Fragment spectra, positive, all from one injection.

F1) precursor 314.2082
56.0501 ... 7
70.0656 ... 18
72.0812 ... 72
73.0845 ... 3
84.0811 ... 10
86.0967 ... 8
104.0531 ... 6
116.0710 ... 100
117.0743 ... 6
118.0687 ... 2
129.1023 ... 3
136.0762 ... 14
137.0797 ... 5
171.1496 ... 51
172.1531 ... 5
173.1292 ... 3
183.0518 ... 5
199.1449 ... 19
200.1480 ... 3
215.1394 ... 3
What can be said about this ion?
[M+H]+ of C15H27N3O4; a weak lead is Val-Val-Pro, CC(C)C(N)C(=O)NC(C(=O)N1CCCC1C(=O)O)C(C)C or something close to it. Class: Carboxylic acids and derivatives. (p = 0.60). Retention 60 s.
Fragment ions: 199.1449 C10H19N2O2+; 171.1496 C9H19N2O+; 136.0762 C8H10NO+; 116.0710 C5H10NO2+; 86.0967 C5H12N+; 84.0811 C5H10N+; 72.0812 C4H10N+; 70.0656 C4H8N+; 56.0501 C3H6N+
Candidates for C15H27N3O4 [M+H]+, with the chance of each: 0.60 Val-Val-Pro, CC(C)C(N)C(=O)NC(C(=O)N1CCCC1C(=O)O)C(C)C; 0.40 something else

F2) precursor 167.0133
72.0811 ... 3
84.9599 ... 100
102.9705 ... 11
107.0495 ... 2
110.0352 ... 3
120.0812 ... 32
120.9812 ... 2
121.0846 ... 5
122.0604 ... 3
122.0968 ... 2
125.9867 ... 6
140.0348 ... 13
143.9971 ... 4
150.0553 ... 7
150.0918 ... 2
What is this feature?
Probably not a sample metabolite as such: calcium adduct ion, CaC5H7N2O2+. (p = 0.86). Retention 57 s.

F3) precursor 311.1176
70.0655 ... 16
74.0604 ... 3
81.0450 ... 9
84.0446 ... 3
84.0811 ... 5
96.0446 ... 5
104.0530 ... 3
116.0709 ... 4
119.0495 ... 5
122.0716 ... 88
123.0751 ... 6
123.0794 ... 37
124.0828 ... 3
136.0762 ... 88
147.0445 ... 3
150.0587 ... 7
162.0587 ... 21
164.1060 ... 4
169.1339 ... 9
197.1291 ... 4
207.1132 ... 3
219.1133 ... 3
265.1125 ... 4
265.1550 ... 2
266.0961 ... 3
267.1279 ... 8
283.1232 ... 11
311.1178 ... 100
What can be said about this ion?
Tentative composition C13H19N4O3S+. (p = 0.52). Retention 58 s.
Fragment ions: 311.1178 C13H19N4O3S+ precursor; 283.1232 C12H19N4O2S+; 267.1279 C12H19N4OS+; 265.1125 C12H17N4OS+; 197.1291 C10H17N2O2+; 169.1339 C9H17N2O+; 162.0587 C6H12NO2S+; 150.0587 C5H12NO2S+; 136.0762 C8H10NO+; 123.0794 C6H9N3+•; 122.0716 C6H8N3+; 119.0495 C8H7O+; 116.0709 C5H10NO2+; 96.0446 C5H6NO+; 84.0811 C5H10N+; 81.0450 C4H5N2+; 70.0655 C4H8N+

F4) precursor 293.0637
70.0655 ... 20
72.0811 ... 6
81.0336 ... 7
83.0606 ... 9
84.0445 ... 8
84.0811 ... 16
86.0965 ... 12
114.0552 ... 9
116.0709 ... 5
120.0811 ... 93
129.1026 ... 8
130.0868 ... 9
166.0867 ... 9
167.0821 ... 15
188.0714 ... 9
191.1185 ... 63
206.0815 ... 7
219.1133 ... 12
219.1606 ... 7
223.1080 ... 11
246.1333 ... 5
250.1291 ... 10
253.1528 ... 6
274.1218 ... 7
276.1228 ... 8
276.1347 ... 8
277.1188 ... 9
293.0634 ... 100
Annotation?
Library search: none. Formula: undetermined. Low-mass fragments fit 130.0868 C6H12NO2+, 129.1026 C6H13N2O+, 116.0709 C5H10NO2+, 114.0552 C5H8NO2+, 86.0965 C5H12N+, 84.0811 C5H10N+, 84.0445 C4H6NO+, 83.0606 C4H7N2+, 81.0336 C5H5O+, 72.0811 C4H10N+, 70.0655 C4H8N+. Often a marker: 84.0811 (lysine or pipecolate immonium), 70.0655 (proline immonium); isomers are possible. Retention 56 s.

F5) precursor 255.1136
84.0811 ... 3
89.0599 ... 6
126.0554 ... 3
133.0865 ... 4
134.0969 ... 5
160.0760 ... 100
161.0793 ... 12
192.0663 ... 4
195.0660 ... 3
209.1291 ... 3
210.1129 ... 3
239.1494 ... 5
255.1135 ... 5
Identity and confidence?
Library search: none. Candidate ion formulas, none certain: C15H15N2O2+, score 0.12. Low-mass fragments fit 89.0599 C4H9O2+. Retention 59 s.

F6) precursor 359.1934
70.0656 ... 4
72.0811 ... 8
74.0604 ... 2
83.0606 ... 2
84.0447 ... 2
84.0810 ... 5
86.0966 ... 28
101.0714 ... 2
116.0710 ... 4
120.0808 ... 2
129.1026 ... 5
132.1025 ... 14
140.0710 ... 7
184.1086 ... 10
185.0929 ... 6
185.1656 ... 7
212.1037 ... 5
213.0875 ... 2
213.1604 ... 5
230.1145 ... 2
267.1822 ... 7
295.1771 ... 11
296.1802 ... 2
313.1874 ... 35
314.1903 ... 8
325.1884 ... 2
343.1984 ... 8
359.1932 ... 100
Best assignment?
Tentative composition C15H27N4O6+. A better scan would help confirm this. (p = 0.66). Retention 58 s.
Fragment ions: 359.1932 C15H27N4O6+ precursor; 313.1874 C14H25N4O4+; 295.1771 C14H23N4O3+; 267.1822 C13H23N4O2+; 230.1145 C9H16N3O4+; 213.1604 C11H21N2O2+; 213.0875 C9H13N2O4+; 212.1037 C9H14N3O3+; 185.1656 C10H21N2O+; 185.0929 C8H13N2O3+; 184.1086 C8H14N3O2+; 140.0710 C7H10NO2+; 132.1025 C6H14NO2+; 129.1026 C6H13N2O+; 120.0808 C8H10N+; 116.0710 C5H10NO2+; 101.0714 C4H9N2O+; 86.0966 C5H12N+; 84.0810 C5H10N+; 84.0447 C4H6NO+; 83.0606 C4H7N2+; 74.0604 C3H8NO+; 72.0811 C4H10N+; 70.0656 C4H8N+

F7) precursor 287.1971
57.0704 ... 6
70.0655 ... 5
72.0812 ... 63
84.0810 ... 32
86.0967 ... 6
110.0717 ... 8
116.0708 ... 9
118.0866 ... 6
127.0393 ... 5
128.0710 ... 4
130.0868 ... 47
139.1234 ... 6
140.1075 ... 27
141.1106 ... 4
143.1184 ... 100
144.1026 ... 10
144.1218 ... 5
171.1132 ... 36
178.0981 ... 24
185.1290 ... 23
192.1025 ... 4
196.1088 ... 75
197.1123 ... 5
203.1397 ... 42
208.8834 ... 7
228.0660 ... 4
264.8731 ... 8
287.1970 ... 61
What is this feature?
Tentative composition C14H27N2O4+. (p = 0.50). Retention 58 s.
Fragment ions: 287.1970 C14H27N2O4+ precursor; 203.1397 C9H19N2O3+; 185.1290 C9H17N2O2+; 171.1132 C8H15N2O2+; 144.1026 C7H14NO2+; 143.1184 C7H15N2O+; 140.1075 C8H14NO+; 139.1234 C8H15N2+; 130.0868 C6H12NO2+; 127.0393 C6H7O3+; 118.0866 C5H12NO2+; 116.0708 C5H10NO2+; 86.0967 C5H12N+; 84.0810 C5H10N+; 72.0812 C4H10N+; 70.0655 C4H8N+; 57.0704 C4H9+

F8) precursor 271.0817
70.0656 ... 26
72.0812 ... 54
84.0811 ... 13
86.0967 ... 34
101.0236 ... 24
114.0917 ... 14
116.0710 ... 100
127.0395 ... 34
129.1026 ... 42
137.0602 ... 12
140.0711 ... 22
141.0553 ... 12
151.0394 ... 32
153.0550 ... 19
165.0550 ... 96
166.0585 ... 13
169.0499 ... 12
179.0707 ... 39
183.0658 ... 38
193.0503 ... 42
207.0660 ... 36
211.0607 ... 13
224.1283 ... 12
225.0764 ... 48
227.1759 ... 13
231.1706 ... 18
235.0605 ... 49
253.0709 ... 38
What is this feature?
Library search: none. Formula: undetermined. Losses from the precursor: H2O to 253.0709, 2 H2O to 235.0605, CH2O2 to 225.0764, CH2O2 + H2O to 207.0660. Low-mass fragments fit 169.0499 C8H9O4+, 153.0550 C8H9O3+, 141.0553 C7H9O3+, 140.0711 C7H10NO2+, 137.0602 C8H9O2+, 127.0395 C6H7O3+, 116.0710 C5H10NO2+, 101.0236 C4H5O3+, 84.0811 C5H10N+, 70.0656 C4H8N+. Often a marker: 70.0656 (proline immonium); isomers are possible. Retention 55 s.

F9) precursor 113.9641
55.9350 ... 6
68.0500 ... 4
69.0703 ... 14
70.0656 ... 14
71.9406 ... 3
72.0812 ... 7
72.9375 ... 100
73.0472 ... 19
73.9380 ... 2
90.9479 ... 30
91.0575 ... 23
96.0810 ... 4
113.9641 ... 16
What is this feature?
Probably not a sample metabolite as such: iron adduct ion, FeC2H4NO+. (p = 0.97). Retention 60 s.

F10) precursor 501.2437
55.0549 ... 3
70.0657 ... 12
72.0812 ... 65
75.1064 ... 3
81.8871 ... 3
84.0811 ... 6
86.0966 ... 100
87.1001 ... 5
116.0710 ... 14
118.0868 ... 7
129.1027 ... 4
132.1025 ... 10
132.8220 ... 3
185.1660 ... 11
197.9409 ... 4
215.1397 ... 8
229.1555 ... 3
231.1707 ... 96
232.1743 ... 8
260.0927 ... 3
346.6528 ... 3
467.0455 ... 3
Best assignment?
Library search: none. Formula: undetermined. Low-mass fragments fit 132.1025 C6H14NO2+, 118.0868 C5H12NO2+, 116.0710 C5H10NO2+, 86.0966 C5H12N+, 84.0811 C5H10N+, 72.0812 C4H10N+, 70.0657 C4H8N+. Often a marker: 86.0966 (leucine or isoleucine immonium); isomers are possible. Retention 56 s.

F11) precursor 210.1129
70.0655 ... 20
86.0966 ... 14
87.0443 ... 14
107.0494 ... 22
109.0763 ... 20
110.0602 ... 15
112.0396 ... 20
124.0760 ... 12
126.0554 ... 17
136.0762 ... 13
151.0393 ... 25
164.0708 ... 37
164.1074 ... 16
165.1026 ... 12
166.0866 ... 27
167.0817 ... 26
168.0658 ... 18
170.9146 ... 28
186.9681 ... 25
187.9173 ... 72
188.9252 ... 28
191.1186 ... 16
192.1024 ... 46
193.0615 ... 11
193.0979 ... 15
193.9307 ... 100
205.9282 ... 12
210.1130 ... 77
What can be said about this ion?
Tentative composition C11H16NO3+. Retention 56 s.

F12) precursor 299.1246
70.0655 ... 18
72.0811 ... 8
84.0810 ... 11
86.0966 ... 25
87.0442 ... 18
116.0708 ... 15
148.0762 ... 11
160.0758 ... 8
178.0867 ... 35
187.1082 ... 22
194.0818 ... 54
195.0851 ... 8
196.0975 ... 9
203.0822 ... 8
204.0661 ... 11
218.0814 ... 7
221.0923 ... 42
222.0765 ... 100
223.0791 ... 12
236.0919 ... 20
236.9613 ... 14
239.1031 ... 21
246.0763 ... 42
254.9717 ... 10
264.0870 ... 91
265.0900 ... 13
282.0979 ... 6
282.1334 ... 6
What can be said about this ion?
Tentative composition C13H19N2O6+. (p = 0.74). Retention 54 s.
Fragment ions: 282.0979 C13H16NO6+; 264.0870 C13H14NO5+; 246.0763 C13H12NO4+; 239.1031 C11H15N2O4+; 236.0919 C12H14NO4+; 222.0765 C11H12NO4+; 221.0923 C11H13N2O3+; 218.0814 C12H12NO3+; 204.0661 C11H10NO3+; 203.0822 C11H11N2O2+; 196.0975 C10H14NO3+; 194.0818 C10H12NO3+; 187.1082 C8H15N2O3+; 178.0867 C10H12NO2+; 160.0758 C10H10NO+; 148.0762 C9H10NO+; 116.0708 C5H10NO2+; 87.0442 C4H7O2+; 86.0966 C5H12N+; 84.0810 C5H10N+; 72.0811 C4H10N+; 70.0655 C4H8N+
Candidates for C13H15NO6 [M+NH4]+, with the chance of each: 0.16 O=C(O)CCc1cc(O)c2n(c1=O)C(C(=O)O)CCC2; 0.84 something else

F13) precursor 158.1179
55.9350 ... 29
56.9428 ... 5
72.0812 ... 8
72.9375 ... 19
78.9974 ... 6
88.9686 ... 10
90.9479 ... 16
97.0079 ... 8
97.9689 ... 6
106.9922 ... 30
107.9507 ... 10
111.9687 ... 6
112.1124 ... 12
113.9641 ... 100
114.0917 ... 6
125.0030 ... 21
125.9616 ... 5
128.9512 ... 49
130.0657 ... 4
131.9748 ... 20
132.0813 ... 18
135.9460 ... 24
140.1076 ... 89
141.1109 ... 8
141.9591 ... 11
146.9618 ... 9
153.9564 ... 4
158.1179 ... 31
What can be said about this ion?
Composition C8H16NO2+; not identified further. Some main peaks are unassigned, so the spectrum may be mixed. Retention 63 s.

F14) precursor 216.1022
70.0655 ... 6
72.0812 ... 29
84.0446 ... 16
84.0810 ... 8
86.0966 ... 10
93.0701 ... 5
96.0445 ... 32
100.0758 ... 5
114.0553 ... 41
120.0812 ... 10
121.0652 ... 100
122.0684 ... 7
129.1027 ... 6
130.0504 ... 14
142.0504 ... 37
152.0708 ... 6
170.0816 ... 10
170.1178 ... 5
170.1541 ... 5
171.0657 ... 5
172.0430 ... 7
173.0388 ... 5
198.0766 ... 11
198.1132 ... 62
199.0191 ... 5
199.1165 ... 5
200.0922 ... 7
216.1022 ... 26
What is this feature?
Composition C13H14NO2+; not identified further. A better scan would help confirm this. (p = 0.98). Retention 54 s.
Fragment ions: 216.1022 C13H14NO2+ precursor; 152.0708 C8H10NO2+; 121.0652 C8H9O+; 120.0812 C8H10N+; 114.0553 C5H8NO2+; 100.0758 C5H10NO+; 96.0445 C5H6NO+; 93.0701 C7H9+; 84.0810 C5H10N+; 84.0446 C4H6NO+; 70.0655 C4H8N+

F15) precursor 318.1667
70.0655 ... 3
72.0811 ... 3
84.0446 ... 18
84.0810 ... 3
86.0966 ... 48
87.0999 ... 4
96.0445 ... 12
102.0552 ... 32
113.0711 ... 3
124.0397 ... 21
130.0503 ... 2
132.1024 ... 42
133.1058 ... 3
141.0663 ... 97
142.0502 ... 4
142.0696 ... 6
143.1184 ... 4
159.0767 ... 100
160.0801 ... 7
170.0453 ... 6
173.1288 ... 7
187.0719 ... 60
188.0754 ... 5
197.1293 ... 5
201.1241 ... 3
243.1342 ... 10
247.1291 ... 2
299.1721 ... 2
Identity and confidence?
[M+H]+ of C13H23N3O6; a weak lead is Gly-Glu-Leu, CC(C)CC(NC(=O)C(CCC(=O)O)NC(=O)CN)C(=O)O or something close to it. Class: Carboxylic acids and derivatives. (p = 0.51). Retention 55 s.
Fragment ions: 243.1342 C11H19N2O4+; 197.1293 C10H17N2O2+; 187.0719 C7H11N2O4+; 173.1288 C8H17N2O2+; 170.0453 C7H8NO4+; 159.0767 C6H11N2O3+; 142.0502 C6H8NO3+; 141.0663 C6H9N2O2+; 132.1024 C6H14NO2+; 124.0397 C6H6NO2+; 102.0552 C4H8NO2+; 96.0445 C5H6NO+; 86.0966 C5H12N+; 84.0446 C4H6NO+
Candidates for C13H23N3O6 [M+H]+, with the chance of each: 0.33 Gly-Glu-Leu, CC(C)CC(NC(=O)C(CCC(=O)O)NC(=O)CN)C(=O)O; 0.09 Gly-Glu-Ile, CCC(C)C(NC(=O)C(CCC(=O)O)NC(=O)CN)C(=O)O; 0.58 something else

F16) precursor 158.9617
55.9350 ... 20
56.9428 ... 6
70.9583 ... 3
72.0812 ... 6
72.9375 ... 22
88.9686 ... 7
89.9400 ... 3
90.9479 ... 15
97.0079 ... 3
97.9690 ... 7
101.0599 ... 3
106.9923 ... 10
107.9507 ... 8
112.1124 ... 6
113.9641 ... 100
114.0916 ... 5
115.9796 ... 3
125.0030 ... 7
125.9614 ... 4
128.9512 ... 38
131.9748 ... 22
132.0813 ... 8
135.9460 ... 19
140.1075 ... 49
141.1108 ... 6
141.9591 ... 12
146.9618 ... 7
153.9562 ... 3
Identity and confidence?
Reads as inorganic or metal-containing ion. (p = 0.80). Retention 62 s.

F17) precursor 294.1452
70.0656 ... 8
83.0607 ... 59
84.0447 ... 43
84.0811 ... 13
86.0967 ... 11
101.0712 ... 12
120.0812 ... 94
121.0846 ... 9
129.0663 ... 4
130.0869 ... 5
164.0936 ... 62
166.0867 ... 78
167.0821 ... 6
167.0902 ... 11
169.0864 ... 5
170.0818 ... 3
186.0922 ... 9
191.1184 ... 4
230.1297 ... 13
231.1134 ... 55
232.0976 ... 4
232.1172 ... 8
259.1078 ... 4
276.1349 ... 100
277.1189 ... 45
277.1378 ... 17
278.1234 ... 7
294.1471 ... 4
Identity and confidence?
Likely Gln-Phe, NC(=O)CCC(N)C(=O)NC(Cc1ccccc1)C(=O)O or a close isomer (C14H19N3O4, [M+H]+). Class: Carboxylic acids and derivatives. (p = 0.70). Retention 59 s.
Fragment ions: 294.1471 C14H20N3O4+ precursor; 277.1189 C14H17N2O4+; 276.1349 C14H18N3O3+; 232.0976 C13H14NO3+; 231.1134 C13H15N2O2+; 230.1297 C13H16N3O+; 191.1184 C11H15N2O+; 186.0922 C12H12NO+; 169.0864 C9H13O3+; 167.0821 C8H11N2O2+; 166.0867 C9H12NO2+; 130.0869 C6H12NO2+; 129.0663 C5H9N2O2+; 120.0812 C8H10N+; 101.0712 C4H9N2O+; 86.0967 C5H12N+; 84.0811 C5H10N+; 84.0447 C4H6NO+; 83.0607 C4H7N2+; 70.0656 C4H8N+
Candidates for C14H19N3O4 [M+H]+, with the chance of each: 0.70 Gln-Phe, NC(=O)CCC(N)C(=O)NC(Cc1ccccc1)C(=O)O; 0.30 something else

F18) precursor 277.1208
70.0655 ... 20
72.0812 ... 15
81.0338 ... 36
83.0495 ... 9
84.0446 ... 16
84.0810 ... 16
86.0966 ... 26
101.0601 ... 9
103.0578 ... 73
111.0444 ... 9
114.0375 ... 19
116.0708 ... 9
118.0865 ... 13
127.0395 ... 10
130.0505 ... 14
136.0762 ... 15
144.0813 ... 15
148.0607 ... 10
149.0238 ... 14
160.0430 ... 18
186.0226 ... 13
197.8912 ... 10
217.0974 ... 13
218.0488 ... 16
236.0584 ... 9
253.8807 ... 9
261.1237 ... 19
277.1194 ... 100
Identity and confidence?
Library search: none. Formula: undetermined. Low-mass fragments fit 144.0813 C10H10N+, 136.0762 C8H10NO+, 130.0505 C5H8NO3+, 127.0395 C6H7O3+, 118.0865 C5H12NO2+, 116.0708 C5H10NO2+, 111.0444 C6H7O2+, 101.0601 C5H9O2+, 86.0966 C5H12N+, 84.0810 C5H10N+, 84.0446 C4H6NO+, 83.0495 C5H7O+, 81.0338 C5H5O+, 72.0812 C4H10N+, 70.0655 C4H8N+. Often a marker: 136.0762 (tyrosine immonium), 86.0966 (leucine or isoleucine immonium), 84.0810 (lysine or pipecolate immonium); isomers are possible. Retention 56 s.

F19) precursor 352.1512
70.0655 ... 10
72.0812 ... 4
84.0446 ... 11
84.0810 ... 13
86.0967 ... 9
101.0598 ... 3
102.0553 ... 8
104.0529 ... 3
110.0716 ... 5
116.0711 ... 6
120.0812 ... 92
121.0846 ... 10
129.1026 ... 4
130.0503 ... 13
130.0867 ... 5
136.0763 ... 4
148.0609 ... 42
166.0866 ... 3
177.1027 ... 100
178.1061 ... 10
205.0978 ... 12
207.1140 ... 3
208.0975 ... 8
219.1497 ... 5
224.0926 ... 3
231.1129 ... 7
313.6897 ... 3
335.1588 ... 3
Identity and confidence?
[M+H]+ of C16H21N3O6; a weak lead is Gly-Phe-Glu, NCC(=O)NC(Cc1ccccc1)C(=O)NC(CCC(=O)O)C(=O)O or something close to it. Class: Carboxylic acids and derivatives. (p = 0.63). Retention 61 s.
Fragment ions: 231.1129 C13H15N2O2+; 219.1497 C13H19N2O+; 208.0975 C11H14NO3+; 205.0978 C11H13N2O2+; 177.1027 C10H13N2O+; 148.0609 C5H10NO4+; 136.0763 C8H10NO+; 130.0867 C6H12NO2+; 130.0503 C5H8NO3+; 120.0812 C8H10N+; 116.0711 C5H10NO2+; 110.0716 C5H8N3+; 102.0553 C4H8NO2+; 86.0967 C5H12N+; 84.0810 C5H10N+; 84.0446 C4H6NO+; 72.0812 C4H10N+; 70.0655 C4H8N+
Candidates for C16H21N3O6 [M+H]+, with the chance of each: 0.63 Gly-Phe-Glu, NCC(=O)NC(Cc1ccccc1)C(=O)NC(CCC(=O)O)C(=O)O; 0.03 Phe-Gly-Glu, NC(Cc1ccccc1)C(=O)NCC(=O)NC(CCC(=O)O)C(=O)O; 0.34 something else

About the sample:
Instrument: maXis II
Run type: standard
Title: Foodomics - Workshop Dataset
Accession: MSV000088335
